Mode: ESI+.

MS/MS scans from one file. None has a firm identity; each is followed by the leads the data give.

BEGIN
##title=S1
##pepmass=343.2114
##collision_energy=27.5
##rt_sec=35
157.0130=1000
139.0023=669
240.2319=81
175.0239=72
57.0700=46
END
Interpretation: Tentatively tributyl (Z)-prop-1-ene-1,2,3-tricarboxylate, CCCCOC(=O)C=C(CC(=O)OCCCC)C(=O)OCCCC or a related isomer (C18H30O6, [M+H]+). Class: Carboxylic acids and derivatives. (p = 0.53).
Peaks: 175.0239 C6H7O6+ (C12H24 lost); 157.0130 C6H5O5+ (C12H26O lost); 57.0700 C4H9+

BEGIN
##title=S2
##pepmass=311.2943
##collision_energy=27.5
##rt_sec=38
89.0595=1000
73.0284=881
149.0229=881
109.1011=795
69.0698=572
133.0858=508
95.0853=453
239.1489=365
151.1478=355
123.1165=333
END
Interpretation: Best ion formula, uncertain: C20H39O2+. (p = 0.86).
Candidates for C20H38O2 [M+H]+, with the chance of each: 22% 2-[(Z)-heptadec-12-enyl]-1,3-dioxolane, CCCCC=CCCCCCCCCCCCC1OCCO1; 11% 2-[(9Z,12Z)-octadeca-9,12-dienoxy]ethanol, CCCCCC=CCC=CCCCCCCCCOCCO; 67% none of these
Peaks: 151.1478 C11H19+ (C9H20O2 lost); 109.1011 C8H13+; 95.0853 C7H11+; 73.0284 C3H5O2+; 69.0698 C5H9+

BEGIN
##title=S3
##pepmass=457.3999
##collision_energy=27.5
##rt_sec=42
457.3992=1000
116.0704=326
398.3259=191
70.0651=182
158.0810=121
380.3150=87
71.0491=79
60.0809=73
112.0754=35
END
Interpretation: Mass differences fit C3H9N to 398.3259. Ranked ion formulas (unconfirmed): C26H53N2O4+, score 0.81. Top candidate: [M+H]+ of C26H52N2O4. If C26H53N2O4+: assigned ions: 398.3259 C23H44NO4+, 380.3150 C23H42NO3+, 158.0810 C7H12NO3+, 116.0704 C5H10NO2+, 112.0754 C6H10NO+, 71.0491 C4H7O+, 70.0651 C4H8N+, 60.0809 C3H10N+.
